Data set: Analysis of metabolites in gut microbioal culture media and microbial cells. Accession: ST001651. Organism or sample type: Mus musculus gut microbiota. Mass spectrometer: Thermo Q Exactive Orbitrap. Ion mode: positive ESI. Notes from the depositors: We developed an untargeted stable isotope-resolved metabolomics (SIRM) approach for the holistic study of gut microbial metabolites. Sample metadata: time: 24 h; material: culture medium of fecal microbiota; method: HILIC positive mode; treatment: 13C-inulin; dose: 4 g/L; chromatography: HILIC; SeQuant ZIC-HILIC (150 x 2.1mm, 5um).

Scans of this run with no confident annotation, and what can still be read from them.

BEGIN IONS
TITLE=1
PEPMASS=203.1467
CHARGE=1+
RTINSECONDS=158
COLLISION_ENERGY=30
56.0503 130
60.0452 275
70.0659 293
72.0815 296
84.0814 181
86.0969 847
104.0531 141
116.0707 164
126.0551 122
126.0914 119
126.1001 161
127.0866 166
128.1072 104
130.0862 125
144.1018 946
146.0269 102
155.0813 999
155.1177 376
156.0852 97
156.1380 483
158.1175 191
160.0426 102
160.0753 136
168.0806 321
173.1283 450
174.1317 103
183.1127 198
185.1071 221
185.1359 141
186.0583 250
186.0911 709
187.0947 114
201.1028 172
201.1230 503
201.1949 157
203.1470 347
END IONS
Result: No confident formula. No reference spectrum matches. The spectrum may be mixed.

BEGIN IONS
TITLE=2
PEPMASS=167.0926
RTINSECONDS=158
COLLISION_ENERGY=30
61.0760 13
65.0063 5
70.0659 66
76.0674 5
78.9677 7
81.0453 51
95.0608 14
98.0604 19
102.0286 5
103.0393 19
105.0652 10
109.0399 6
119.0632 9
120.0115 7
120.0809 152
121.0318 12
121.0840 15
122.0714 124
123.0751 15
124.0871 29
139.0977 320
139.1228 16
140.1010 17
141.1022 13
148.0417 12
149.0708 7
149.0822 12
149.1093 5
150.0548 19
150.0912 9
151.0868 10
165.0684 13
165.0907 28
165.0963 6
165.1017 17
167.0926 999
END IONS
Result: Likely formula C7H10N4O ([M+H]+, ion C7H11N4O+). (p = 0.84).
Possible structures for C7H10N4O [M+H]+ (probability): 4-amino-5-formamidomethyl-2-methylpyrimidine, Cc1ncc(CNC=O)c(N)n1 0.18; none of these 0.82
Assigned peaks: m/z 70.0659 C4H8N+ (loss of C3H3N3O); m/z 81.0453 C4H5N2+ (loss of C3H6N2O); m/z 95.0608 C5H7N2+ (loss of C2H4N2O); m/z 98.0604 C5H8NO+ (loss of C2H3N3); m/z 122.0714 C6H8N3+ (loss of CH3NO); m/z 124.0871 C6H10N3+ (loss of HNCO); m/z 139.0977 C6H11N4+ (loss of CO); m/z 167.0926 precursor

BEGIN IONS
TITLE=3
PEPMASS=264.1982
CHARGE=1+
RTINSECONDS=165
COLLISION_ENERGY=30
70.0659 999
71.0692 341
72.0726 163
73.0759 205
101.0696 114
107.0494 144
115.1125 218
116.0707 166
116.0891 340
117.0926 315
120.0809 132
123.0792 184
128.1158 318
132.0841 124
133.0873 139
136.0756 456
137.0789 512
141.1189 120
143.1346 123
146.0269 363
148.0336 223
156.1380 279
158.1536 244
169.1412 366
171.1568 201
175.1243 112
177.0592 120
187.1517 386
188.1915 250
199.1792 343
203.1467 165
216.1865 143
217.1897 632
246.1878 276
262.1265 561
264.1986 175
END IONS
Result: Precursor loses H2O to 246.1878. Small ions: 115.1125 C7H15O+, 70.0659 C4H8N+. No confident formula. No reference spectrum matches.
